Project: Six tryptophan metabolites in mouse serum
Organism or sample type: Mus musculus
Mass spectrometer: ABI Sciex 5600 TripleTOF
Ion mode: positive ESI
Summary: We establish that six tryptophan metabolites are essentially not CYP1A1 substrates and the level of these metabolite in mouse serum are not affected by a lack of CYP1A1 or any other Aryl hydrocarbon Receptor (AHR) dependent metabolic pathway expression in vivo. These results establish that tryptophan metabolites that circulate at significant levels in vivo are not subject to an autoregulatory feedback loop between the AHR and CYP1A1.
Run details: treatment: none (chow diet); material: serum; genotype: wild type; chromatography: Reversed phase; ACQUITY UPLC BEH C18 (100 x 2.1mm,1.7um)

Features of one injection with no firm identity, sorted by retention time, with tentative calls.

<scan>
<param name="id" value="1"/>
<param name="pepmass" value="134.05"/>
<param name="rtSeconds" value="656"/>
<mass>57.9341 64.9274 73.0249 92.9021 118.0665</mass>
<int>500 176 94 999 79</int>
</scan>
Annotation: Likely inorganic or metal-containing ion. Confidence 0.80.

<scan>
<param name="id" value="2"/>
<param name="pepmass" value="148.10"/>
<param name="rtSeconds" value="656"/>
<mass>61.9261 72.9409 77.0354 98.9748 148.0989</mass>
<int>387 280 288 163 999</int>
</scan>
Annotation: Likely inorganic or metal-containing ion. This scan alone may not settle the call. Confidence 0.78.

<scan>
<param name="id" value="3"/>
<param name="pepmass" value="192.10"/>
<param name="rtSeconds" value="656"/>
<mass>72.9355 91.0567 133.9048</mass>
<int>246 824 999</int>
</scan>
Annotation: Likely inorganic or metal-containing ion. This scan alone may not settle the call. Confidence 0.78.

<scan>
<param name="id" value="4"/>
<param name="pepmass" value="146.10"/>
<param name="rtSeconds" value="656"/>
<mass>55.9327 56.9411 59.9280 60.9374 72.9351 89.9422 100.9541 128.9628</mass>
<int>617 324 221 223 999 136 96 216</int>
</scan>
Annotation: Likely inorganic or metal-containing ion. Confidence 0.80.

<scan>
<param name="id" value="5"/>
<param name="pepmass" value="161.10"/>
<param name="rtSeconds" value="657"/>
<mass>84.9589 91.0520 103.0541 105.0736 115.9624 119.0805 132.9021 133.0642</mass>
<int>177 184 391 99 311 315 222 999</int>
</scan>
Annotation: Likely inorganic or metal-containing ion. This scan alone may not settle the call. Confidence 0.78.

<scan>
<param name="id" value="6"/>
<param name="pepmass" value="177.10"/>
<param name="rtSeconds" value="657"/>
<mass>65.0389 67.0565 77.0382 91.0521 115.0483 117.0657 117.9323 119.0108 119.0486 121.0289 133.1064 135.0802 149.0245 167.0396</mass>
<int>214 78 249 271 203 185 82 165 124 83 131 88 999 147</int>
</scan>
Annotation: Likely inorganic or metal-containing ion. This scan alone may not settle the call. Confidence 0.78.

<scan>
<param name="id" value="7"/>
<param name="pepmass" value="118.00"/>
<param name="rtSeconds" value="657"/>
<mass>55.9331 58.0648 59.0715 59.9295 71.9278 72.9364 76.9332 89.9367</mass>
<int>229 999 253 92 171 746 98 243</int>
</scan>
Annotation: Likely inorganic or metal-containing ion. Confidence 0.80.

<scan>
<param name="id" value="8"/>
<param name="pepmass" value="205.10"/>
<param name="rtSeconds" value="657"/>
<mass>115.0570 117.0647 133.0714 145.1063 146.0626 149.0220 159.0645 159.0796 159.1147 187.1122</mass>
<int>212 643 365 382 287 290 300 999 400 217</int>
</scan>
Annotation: Likely inorganic or metal-containing ion. This scan alone may not settle the call. Confidence 0.78.

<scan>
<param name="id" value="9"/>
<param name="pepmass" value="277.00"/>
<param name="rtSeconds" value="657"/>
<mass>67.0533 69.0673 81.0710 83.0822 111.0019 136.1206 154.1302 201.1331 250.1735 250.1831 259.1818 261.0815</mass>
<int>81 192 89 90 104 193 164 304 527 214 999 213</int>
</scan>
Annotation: Likely inorganic or metal-containing ion. This scan alone may not settle the call. Confidence 0.78.

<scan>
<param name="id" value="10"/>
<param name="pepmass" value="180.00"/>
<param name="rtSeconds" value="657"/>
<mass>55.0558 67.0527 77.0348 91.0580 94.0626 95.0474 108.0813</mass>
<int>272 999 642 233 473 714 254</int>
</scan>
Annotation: Likely inorganic or metal-containing ion. This scan alone may not settle the call. Confidence 0.78.

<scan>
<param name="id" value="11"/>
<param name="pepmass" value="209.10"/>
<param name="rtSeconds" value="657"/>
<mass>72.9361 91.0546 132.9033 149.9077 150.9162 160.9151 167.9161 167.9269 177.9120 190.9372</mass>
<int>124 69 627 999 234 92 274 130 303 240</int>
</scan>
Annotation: Likely inorganic or metal-containing ion. Confidence 0.80.

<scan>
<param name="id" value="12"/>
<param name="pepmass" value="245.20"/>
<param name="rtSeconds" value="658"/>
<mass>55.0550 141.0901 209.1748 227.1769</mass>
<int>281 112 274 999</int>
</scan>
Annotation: Likely inorganic or metal-containing ion. This scan alone may not settle the call. Confidence 0.78.

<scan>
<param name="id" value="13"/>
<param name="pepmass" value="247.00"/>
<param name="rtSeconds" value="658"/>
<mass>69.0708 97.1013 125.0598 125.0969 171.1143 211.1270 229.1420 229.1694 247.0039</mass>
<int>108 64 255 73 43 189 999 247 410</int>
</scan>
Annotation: Likely inorganic or metal-containing ion. This scan alone may not settle the call. Confidence 0.78.

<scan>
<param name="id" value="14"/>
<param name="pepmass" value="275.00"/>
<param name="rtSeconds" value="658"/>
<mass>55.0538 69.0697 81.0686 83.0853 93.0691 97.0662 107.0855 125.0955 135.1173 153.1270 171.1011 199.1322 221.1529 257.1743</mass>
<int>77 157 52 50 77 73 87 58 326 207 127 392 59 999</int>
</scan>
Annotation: Fragments with one fitting formula: 69.0697 C5H9+, 55.0538 C4H7+.

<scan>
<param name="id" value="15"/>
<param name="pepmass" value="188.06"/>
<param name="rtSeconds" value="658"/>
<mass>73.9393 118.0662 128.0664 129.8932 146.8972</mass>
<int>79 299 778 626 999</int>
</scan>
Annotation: Likely inorganic or metal-containing ion. This scan alone may not settle the call. Confidence 0.78.
